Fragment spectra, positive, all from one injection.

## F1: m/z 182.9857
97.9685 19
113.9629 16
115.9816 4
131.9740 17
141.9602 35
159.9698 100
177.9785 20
Reads as inorganic or metal-containing ion. Confidence 0.80. Observed at 65 s.

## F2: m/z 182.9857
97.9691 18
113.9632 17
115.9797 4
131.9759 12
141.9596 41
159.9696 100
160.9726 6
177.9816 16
Reads as inorganic or metal-containing ion. Confidence 0.80. Observed at 66 s.

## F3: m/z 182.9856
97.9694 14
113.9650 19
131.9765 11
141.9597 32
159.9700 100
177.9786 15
Reads as inorganic or metal-containing ion. Confidence 0.80. Observed at 68 s.

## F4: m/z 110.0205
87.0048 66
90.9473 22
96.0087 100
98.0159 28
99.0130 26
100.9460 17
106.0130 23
Probably not a sample metabolite as such: magnesium adduct ion, MgC2H4N3O+. This scan alone may not settle the call. Confidence 0.90. Observed at 69 s.

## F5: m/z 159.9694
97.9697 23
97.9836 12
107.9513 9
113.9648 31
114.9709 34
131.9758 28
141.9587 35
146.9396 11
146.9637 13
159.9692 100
Reads as inorganic or metal-containing ion. Confidence 0.80. Observed at 72 s.

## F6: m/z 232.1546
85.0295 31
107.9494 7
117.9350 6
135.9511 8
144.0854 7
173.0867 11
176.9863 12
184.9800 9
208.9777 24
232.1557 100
Composition C11H22NO4+; not identified further. Observed at 72 s.

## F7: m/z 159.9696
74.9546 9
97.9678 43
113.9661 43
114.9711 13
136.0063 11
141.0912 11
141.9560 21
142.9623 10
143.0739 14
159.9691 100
Best ion formula, uncertain: C4H2NO4S+. This scan alone may not settle the call. Observed at 73 s.

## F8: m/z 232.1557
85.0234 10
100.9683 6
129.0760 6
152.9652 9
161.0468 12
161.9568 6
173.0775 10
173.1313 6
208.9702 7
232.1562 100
Composition C11H22NO4+; not identified further. This scan alone may not settle the call. Observed at 74 s.

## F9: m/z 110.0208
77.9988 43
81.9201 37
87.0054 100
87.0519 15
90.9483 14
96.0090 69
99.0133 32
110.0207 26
Probably not a sample metabolite as such: magnesium adduct ion, MgC2H4N3O+. This scan alone may not settle the call. Confidence 0.85. Observed at 74 s.

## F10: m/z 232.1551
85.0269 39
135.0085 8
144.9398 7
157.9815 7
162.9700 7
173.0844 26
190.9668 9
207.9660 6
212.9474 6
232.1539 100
Best ion formula, uncertain: C11H22NO4+. Observed at 75 s.

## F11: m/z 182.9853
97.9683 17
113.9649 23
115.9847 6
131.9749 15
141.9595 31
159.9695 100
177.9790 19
Reads as inorganic or metal-containing ion. Confidence 0.80. Observed at 75 s.

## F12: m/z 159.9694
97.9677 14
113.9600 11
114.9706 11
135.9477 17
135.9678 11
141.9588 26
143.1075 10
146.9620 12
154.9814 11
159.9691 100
Best ion formula, uncertain: C4H2NO4S+. This scan alone may not settle the call. Observed at 76 s.

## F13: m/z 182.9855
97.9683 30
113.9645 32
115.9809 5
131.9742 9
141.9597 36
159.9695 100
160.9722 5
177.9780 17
Reads as inorganic or metal-containing ion. Confidence 0.80. Observed at 78 s.

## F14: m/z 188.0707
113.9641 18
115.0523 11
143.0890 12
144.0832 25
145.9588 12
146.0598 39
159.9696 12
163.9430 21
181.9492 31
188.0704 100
Composition C11H10NO2+; not identified further. Observed at 80 s.

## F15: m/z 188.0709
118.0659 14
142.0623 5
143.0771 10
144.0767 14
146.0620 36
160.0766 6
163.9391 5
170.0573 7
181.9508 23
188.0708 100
Composition C11H10NO2+; not identified further. Observed at 81 s.

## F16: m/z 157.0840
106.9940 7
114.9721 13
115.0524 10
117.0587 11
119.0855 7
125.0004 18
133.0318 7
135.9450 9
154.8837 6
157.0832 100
Best ion formula, uncertain: C6H14NaO3+. This spectrum alone may not be enough to confirm it. Observed at 83 s.

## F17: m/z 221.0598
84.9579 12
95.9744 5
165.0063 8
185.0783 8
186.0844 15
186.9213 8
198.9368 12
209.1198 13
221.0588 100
Best ion formula, uncertain: C10H10ClN4+. This scan alone may not settle the call. Observed at 90 s.

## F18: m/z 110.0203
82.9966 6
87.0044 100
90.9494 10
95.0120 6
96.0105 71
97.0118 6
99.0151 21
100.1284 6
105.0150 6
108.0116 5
Probably not a sample metabolite as such: magnesium adduct ion, MgC2H4N3O+. This scan alone may not settle the call. Confidence 0.89. Observed at 93 s.

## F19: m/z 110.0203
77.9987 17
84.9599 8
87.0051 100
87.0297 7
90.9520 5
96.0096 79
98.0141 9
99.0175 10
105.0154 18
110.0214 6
Probably not a sample metabolite as such: magnesium adduct ion, MgC2H4N3O+. This scan alone may not settle the call. Confidence 0.90. Observed at 94 s.

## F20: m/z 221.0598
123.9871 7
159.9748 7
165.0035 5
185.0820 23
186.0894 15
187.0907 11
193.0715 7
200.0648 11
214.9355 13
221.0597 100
Composition C10H10ClN4+; not identified further. This scan alone may not settle the call. Observed at 94 s.

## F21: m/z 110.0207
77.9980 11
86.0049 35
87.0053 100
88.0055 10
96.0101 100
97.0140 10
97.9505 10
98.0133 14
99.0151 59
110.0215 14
Probably not a sample metabolite as such: magnesium adduct ion, MgC2H4N3O+. This scan alone may not settle the call. Confidence 0.90. Observed at 95 s.

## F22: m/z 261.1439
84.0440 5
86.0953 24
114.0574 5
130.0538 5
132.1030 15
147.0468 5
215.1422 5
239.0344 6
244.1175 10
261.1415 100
Losses from the precursor: NH3 to 244.1175. Candidate ion formulas, none certain: C11H21N2O5+ 0.89. Top candidate: [M+H]+ of C11H20N2O5. Assuming C11H21N2O5+: assigned ions: 244.1175 C11H18NO5+, 132.1030 C6H14NO2+, 86.0953 C5H12N+, 84.0440 C4H6NO+. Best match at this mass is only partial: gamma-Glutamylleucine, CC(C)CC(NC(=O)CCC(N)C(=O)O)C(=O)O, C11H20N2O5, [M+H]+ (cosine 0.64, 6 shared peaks). Observed at 97 s.

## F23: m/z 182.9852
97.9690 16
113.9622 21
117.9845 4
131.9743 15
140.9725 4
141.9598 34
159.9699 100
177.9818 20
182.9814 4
Reads as inorganic or metal-containing ion. Confidence 0.80. Observed at 98 s.

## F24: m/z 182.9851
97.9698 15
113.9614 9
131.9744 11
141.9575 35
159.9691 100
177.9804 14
Reads as inorganic or metal-containing ion. Confidence 0.80. Observed at 99 s.

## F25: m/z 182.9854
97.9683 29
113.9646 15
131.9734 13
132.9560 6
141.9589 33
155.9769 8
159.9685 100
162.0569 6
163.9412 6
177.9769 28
Reads as inorganic or metal-containing ion. Confidence 0.80. Observed at 100 s.

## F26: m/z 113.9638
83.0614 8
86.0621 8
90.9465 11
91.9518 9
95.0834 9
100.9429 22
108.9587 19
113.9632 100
Probably not a sample metabolite as such: iron adduct ion, FeC2H4NO+. This scan alone may not settle the call. Confidence 0.86. Observed at 103 s.

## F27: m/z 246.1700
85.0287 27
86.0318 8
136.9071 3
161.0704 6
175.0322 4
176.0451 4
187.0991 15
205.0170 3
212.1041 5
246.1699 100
Composition C12H24NO4+; not identified further. Observed at 104 s.

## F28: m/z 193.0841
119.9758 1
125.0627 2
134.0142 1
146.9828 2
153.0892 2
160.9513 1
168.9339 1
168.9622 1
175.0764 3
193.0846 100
Composition C9H14NaO3+; not identified further. This ion alone may not settle the call. Observed at 106 s.

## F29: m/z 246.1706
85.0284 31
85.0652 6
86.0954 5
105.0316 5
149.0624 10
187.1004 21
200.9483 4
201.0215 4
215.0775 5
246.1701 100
Composition C12H24NO4+; not identified further. Observed at 106 s.

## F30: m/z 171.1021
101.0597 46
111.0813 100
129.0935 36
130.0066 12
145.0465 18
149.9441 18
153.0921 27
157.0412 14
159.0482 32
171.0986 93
Losses from the precursor: H2O to 153.0921, C2H4O2 to 111.0813. Formula: undetermined. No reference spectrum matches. Observed at 106 s.

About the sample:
MS platform: maXis
Run type: pooled QC
Study: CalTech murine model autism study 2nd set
